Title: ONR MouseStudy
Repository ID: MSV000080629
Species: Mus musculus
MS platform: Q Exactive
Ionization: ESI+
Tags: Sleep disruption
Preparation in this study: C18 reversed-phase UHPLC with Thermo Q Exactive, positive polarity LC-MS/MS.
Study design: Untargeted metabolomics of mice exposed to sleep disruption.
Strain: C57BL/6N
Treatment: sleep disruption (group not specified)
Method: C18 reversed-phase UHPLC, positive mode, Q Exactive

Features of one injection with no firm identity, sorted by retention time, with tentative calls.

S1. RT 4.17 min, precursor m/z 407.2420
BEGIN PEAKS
* (407.2431,100.0) C21H36NaO6+ (precursor)
* (371.2431,19.0) C20H35O6+
* (229.1435,13.8) C12H21O4+
* (173.1175,8.3) C9H17O3+
* (125.0961,12.5) C8H13O+
* (121.0648,10.0)
* (109.1012,17.3) C8H13+
* (97.1012,8.6) C7H13+
* (67.0546,11.8) C5H7+
* (59.0608,8.2)
END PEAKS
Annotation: Tentative composition C21H36NaO6+. This scan alone may not settle the call. Confidence 0.55.

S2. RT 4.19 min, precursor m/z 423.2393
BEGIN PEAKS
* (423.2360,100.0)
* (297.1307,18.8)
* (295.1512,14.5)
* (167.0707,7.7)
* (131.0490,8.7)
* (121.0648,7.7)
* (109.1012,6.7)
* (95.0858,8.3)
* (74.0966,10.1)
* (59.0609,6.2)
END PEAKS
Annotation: Low-mass fragments fit 109.1012 C8H13+, 95.0858 C7H11+, 74.0966 C4H12N+, 59.0609 C2H7N2+. Formula: undetermined. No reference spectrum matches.

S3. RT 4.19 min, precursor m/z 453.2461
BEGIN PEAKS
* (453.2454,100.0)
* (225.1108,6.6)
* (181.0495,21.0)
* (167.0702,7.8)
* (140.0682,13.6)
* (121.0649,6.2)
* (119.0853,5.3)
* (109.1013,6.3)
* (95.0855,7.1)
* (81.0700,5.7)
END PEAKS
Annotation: Low-mass fragments fit 119.0853 C9H11+, 109.1013 C8H13+, 95.0855 C7H11+, 81.0700 C6H9+. Formula: undetermined. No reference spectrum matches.

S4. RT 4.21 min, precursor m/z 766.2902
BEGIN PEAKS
* (327.1210,2.9)
* (225.0756,12.5) C11H13O5+
* (193.0495,2.9)
* (166.0580,8.9)
* (165.0546,84.1) C9H9O3+
* (151.0390,9.3) C8H7O3+
* (139.0389,5.7) C7H7O3+
* (122.0681,8.5)
* (121.0647,100.0)
* (95.0491,3.0)
END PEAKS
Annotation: Likely formula C36H44O17 ([M+NH4]+, ion C36H48NO17+). Confidence 0.75.

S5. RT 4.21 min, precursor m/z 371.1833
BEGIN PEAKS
* (371.1833,100.0) C20H28NaO5+ (precursor)
* (353.1725,38.0) C20H26NaO4+
* (331.1895,12.5)
* (291.1948,19.2) C18H27O3+
* (133.1012,12.1) C10H13+
* (119.0856,9.7) C9H11+
* (105.0699,10.5) C8H9+
* (95.0856,11.9) C7H11+
* (93.0700,12.6) C7H9+
* (67.0546,10.4) C5H7+
END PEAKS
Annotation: Likely formula C20H28O5 ([M+Na]+, ion C20H28NaO5+). This scan alone may not settle the call. Confidence 0.88.

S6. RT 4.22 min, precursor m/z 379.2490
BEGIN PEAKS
* (379.2460,100.0) C22H35O5+ (precursor)
* (333.2034,7.0)
* (315.1948,6.9) C20H27O3+
* (195.0992,25.4)
* (173.1172,7.0) C9H17O3+
* (155.1064,7.0) C9H15O2+
* (121.0647,10.4)
* (109.1012,9.5) C8H13+
* (107.0854,8.0) C8H11+
* (95.0855,12.2) C7H11+
END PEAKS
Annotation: Tentative composition C22H35O5+. This scan alone may not settle the call. Confidence 0.83.

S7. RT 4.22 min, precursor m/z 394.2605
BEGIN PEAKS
* (349.2003,31.5) C20H29O5+
* (332.1942,26.8)
* (331.1903,89.9) C20H27O4+
* (329.1749,41.9)
* (298.1873,31.2)
* (297.1841,100.0) C20H25O2+
* (285.1848,50.1) C19H25O2+
* (165.0547,23.2) C9H9O3+
* (151.0755,49.1) C9H11O2+
* (121.0647,81.0)
END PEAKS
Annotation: Tentative composition C22H36NO5+. This scan alone may not settle the call. Confidence 0.65.

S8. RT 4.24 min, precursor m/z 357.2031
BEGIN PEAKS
* (357.2041,100.0) C20H30NaO4+ (precursor)
* (339.1929,30.0) C20H28NaO3+
* (151.0751,12.3) C9H11O2+
* (149.0962,12.9) C10H13O+
* (123.0804,13.0) C8H11O+
* (109.1011,10.7) C8H13+
* (105.0699,12.1) C8H9+
* (95.0855,15.8) C7H11+
* (93.0700,10.8) C7H9+
* (81.0700,12.6) C6H9+
END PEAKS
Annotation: Tentative composition C20H30NaO4+. Confidence 0.86.

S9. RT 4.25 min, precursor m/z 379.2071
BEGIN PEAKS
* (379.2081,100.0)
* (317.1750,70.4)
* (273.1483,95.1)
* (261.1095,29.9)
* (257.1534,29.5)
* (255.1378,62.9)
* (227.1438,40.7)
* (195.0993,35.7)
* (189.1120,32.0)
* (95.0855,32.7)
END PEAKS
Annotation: Low-mass fragments fit 95.0855 C7H11+. Formula: undetermined. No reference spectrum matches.

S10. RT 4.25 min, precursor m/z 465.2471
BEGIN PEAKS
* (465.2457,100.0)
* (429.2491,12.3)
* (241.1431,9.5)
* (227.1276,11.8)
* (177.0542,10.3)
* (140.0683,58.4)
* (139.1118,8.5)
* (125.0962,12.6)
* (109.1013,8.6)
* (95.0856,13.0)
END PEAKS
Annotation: Low-mass fragments fit 109.1013 C8H13+, 95.0856 C7H11+. Formula: undetermined. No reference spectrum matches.

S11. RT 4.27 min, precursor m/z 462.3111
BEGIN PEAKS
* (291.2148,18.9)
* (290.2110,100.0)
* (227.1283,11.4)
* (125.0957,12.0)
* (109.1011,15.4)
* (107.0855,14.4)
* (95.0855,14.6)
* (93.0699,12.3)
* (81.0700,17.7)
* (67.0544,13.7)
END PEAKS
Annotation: Low-mass fragments fit 109.1011 C8H13+, 107.0855 C8H11+, 95.0855 C7H11+, 93.0699 C7H9+, 81.0700 C6H9+, 67.0544 C5H7+. Formula: undetermined. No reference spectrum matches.

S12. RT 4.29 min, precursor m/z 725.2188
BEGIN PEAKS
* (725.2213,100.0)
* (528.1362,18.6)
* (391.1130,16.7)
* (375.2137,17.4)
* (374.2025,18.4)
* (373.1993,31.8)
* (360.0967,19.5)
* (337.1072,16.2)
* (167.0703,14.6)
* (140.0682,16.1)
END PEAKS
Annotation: Formula: undetermined. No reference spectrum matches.

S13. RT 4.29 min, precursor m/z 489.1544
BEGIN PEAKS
* (352.1260,25.0)
* (351.1230,95.9) C21H19O5+
* (336.0986,23.1) C20H16O5+•
* (320.1015,46.7)
* (319.0960,100.0) C20H15O4+
* (291.1007,75.2) C19H15O3+
* (290.0928,38.3) C19H14O3+•
* (287.0698,30.3) C19H11O3+
* (276.0781,29.6) C18H12O3+•
* (259.0749,35.7) C18H11O2+
END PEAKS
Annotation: Likely formula C28H24O8 ([M+H]+, ion C28H25O8+). Confidence 0.75.

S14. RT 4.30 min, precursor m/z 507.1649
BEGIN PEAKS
* (369.1334,24.9) C21H21O6+
* (351.1229,64.8) C21H19O5+
* (338.1106,25.9)
* (337.1067,100.0) C20H17O5+
* (320.1011,24.2)
* (319.0961,72.5) C20H15O4+
* (305.0799,76.9) C19H13O4+
* (291.1005,42.2) C19H15O3+
* (287.0695,29.9) C19H11O3+
* (167.0703,37.3) C9H11O3+
END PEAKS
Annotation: Likely formula C28H26O9 ([M+H]+, ion C28H27O9+). Confidence 0.87.
Chance of each structure for C28H26O9 [M+H]+: COc1cc(C2Oc3c(OC)cc(C=CC=O)cc3C2COC(=O)c2ccc(O)cc2)cc(OC)c1O (in silico), p=21%; something else, p=79%

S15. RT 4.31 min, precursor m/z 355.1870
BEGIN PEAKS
* (355.1877,100.0) C20H28NaO4+ (precursor)
* (167.1066,25.2) C10H15O2+
* (121.1010,20.1) C9H13+
* (119.0854,18.5) C9H11+
* (109.1011,26.2) C8H13+
* (107.0855,30.6) C8H11+
* (105.0699,19.3) C8H9+
* (95.0854,30.1) C7H11+
* (93.0698,27.1) C7H9+
* (81.0700,29.1) C6H9+
END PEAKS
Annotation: Tentative composition C20H28NaO4+. This scan alone may not settle the call. Confidence 0.80.

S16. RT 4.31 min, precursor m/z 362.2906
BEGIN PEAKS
* (277.2158,26.3) C18H29O2+
* (227.1640,36.3)
* (173.1173,63.6) C9H17O3+
* (167.0703,41.2) C9H11O3+
* (155.1430,58.6) C10H19O+
* (109.1012,28.6) C8H13+
* (95.0855,26.9) C7H11+
* (81.0700,56.3) C6H9+
* (71.0494,100.0) C4H7O+
* (67.0546,39.1) C5H7+
END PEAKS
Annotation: A weak lead: FA 19:1;O3, C19H36O5, [M+NH4]+. Confidence 0.64.

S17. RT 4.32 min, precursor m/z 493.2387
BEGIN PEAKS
* (493.2399,100.0) C24H38NaO9+ (precursor)
* (306.1381,5.5)
* (305.1351,22.5) C15H22NaO5+
* (250.1134,7.8)
* (249.1095,64.8) C12H18NaO4+
* (227.1268,6.0) C12H19O4+
* (189.1125,7.6) C9H17O4+
* (140.0682,8.1)
* (125.0960,9.3) C8H13O+
* (97.1013,6.4) C7H13+
END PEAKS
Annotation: Likely formula C24H38O9 ([M+Na]+, ion C24H38NaO9+). Confidence 0.83.

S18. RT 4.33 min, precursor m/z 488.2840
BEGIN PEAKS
* (453.2479,29.0) C24H37O8+
* (351.1227,15.1)
* (319.0957,15.5)
* (283.1534,21.5) C15H23O5+
* (245.1381,68.7) C12H21O5+
* (227.1278,100.0) C12H19O4+
* (189.1121,31.2) C9H17O4+
* (163.1117,30.7) C11H15O+
* (125.0961,27.0) C8H13O+
* (97.1012,16.7) C7H13+
END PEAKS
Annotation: Likely formula C24H38O9 ([M+NH4]+, ion C24H42NO9+). Another ion of the same compound would help confirm this. Confidence 0.79.

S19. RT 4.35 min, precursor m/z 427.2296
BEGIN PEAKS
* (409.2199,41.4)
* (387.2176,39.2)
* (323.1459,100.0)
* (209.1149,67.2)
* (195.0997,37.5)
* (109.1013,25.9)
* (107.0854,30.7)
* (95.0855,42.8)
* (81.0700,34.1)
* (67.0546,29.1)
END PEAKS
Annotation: Losses from the precursor: H2O to 409.2199. Low-mass fragments fit 109.1013 C8H13+, 107.0854 C8H11+, 95.0855 C7H11+, 81.0700 C6H9+, 67.0546 C5H7+. Formula: undetermined. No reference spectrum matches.

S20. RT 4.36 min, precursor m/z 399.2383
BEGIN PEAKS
* (399.2370,57.5) C21H35O7+ (precursor)
* (359.2188,33.7)
* (357.2033,41.1)
* (227.1274,59.6) C12H19O4+
* (189.1120,55.3) C9H17O4+
* (125.0960,81.4) C8H13O+
* (109.1012,100.0) C8H13+
* (107.0854,29.0) C8H11+
* (97.1012,59.7) C7H13+
* (67.0546,76.6) C5H7+
END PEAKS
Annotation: Likely formula C21H34O7 ([M+H]+, ion C21H35O7+). This scan alone may not settle the call. Confidence 0.77.

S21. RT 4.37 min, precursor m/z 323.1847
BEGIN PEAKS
* (323.1858,28.0) C18H27O5+ (precursor)
* (305.2105,35.6)
* (287.1636,27.9) C18H23O3+
* (259.1690,42.4) C17H23O2+
* (167.0703,48.8) C9H11O3+
* (165.0910,58.5) C10H13O2+
* (139.0753,100.0) C8H11O2+
* (107.0855,27.2) C8H11+
* (93.0699,38.2) C7H9+
* (81.0700,26.5) C6H9+
END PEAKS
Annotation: Tentative composition C18H27O5+. The call may need more than this one scan. Confidence 0.54.

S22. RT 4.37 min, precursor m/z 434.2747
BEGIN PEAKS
* (400.2418,19.6)
* (399.2375,76.2) C21H35O7+
* (245.1380,33.7) C12H21O5+
* (229.1432,35.4) C12H21O4+
* (227.1278,100.0) C12H19O4+
* (189.1120,30.0) C9H17O4+
* (125.0960,40.5) C8H13O+
* (109.1011,45.0) C8H13+
* (97.1012,27.0) C7H13+
* (67.0546,24.9) C5H7+
END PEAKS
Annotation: Likely formula C21H36O8 ([M+NH4]+, ion C21H40NO8+). Confidence 0.98.

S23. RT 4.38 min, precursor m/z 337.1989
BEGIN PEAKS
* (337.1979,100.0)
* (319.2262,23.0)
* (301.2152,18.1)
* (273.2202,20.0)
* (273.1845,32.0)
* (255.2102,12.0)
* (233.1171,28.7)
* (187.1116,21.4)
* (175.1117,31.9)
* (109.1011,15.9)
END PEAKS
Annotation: Losses from the precursor: CH2O2 + H2O to 273.1845. Tentative formulas, best first: C19H29O5+ 0.79. If C19H29O5+: main product ions: 273.1845 C18H25O2+, 233.1171 C14H17O3+, 187.1116 C13H15O+, 175.1117 C12H15O+, 109.1011 C8H13+. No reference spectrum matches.

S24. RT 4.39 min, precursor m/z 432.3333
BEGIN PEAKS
* (245.1382,35.3) C12H21O5+
* (229.1435,100.0) C12H21O4+
* (227.1274,62.6) C12H19O4+
* (189.1119,39.6) C9H17O4+
* (173.1171,35.7) C9H17O3+
* (125.0962,54.1) C8H13O+
* (109.1011,70.8) C8H13+
* (97.1012,37.3) C7H13+
* (81.0701,40.0) C6H9+
* (67.0545,49.3) C5H7+
END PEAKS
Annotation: Tentative composition C23H46NO6+. This scan alone may not settle the call. Confidence 0.66.

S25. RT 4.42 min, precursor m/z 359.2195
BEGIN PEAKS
* (359.2192,100.0) C20H32NaO4+ (precursor)
* (341.2085,19.4) C20H30NaO3+
* (324.2011,5.8)
* (323.1976,24.7)
* (319.2261,13.0)
* (301.2154,6.9)
* (273.2208,14.3) C19H29O+
* (255.2105,6.5) C19H27+
* (109.1011,6.2) C8H13+
* (95.0854,5.6) C7H11+
END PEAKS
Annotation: Tentative composition C20H32NaO4+. Confidence 0.78.
Chance of each structure for C20H32O4 [M+Na]+: Prostaglandin A1, CCCCCC(O)C=CC1C=CC(=O)C1CCCCCCC(=O)O, p=31%; something else, p=69%

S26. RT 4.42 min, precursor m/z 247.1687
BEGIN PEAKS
* (247.1689,22.1) C16H23O2+ (precursor)
* (202.1670,16.9)
* (201.1636,100.0) C15H21+
* (167.1065,12.6) C10H15O2+
* (145.1011,20.0) C11H13+
* (139.1117,11.3) C9H15O+
* (124.0869,33.2)
* (121.1011,20.7) C9H13+
* (93.0699,48.9) C7H9+
* (81.0700,12.8) C6H9+
END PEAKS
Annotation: Likely formula C16H22O2 ([M+H]+, ion C16H23O2+). Confidence 0.85.

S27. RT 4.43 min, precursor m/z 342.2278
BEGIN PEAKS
* (307.1898,49.2) C18H27O4+
* (289.1793,46.0) C18H25O3+
* (283.1685,100.0)
* (225.1278,58.3) C16H17O+
* (169.0860,70.4) C9H13O3+
* (151.0753,70.1) C9H11O2+
* (125.0960,66.4) C8H13O+
* (123.0804,43.8) C8H11O+
* (105.0699,68.3) C8H9+
* (83.0492,32.7) C5H7O+
END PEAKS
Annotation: Tentative composition C18H32NO5+. The call may need more than this one scan. Confidence 0.50.

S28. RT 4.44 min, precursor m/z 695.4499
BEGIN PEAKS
* (369.2046,5.8)
* (360.2227,31.2)
* (359.2192,100.0) C20H32NaO4+
* (358.2073,5.3)
* (357.2042,5.6)
* (350.2020,4.6)
* (349.1986,26.1)
* (341.2090,8.1)
* (323.1973,9.3) C20H28NaO2+
* (131.0493,7.3) C9H7O+
END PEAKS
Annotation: Ion formula C40H64NaO8+; adduct and structure open. This scan alone may not settle the call. Confidence 0.93.

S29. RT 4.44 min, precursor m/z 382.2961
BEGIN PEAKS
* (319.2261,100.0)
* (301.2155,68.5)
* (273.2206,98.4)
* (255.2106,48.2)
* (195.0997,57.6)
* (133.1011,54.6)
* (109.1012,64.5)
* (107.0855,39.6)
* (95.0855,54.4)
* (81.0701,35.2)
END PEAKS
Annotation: Low-mass fragments fit 133.1011 C10H13+, 109.1012 C8H13+, 107.0855 C8H11+, 95.0855 C7H11+, 81.0701 C6H9+. Tentative formulas, best first: C22H40NO4+ 0.33. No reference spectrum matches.

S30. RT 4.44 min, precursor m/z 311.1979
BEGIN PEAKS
* (311.1996,100.0) C21H27O2+ (precursor)
* (252.1827,13.6)
* (251.1791,63.3) C19H23+
* (237.1593,13.9)
* (236.1558,65.9) C18H20+•
* (209.1324,14.0) C16H17+
* (195.1166,16.0) C15H15+
* (145.1011,71.0) C11H13+
* (107.0855,10.8) C8H11+
* (93.0699,9.5) C7H9+
END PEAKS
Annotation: Tentative composition C21H27O2+. Confidence 0.63.
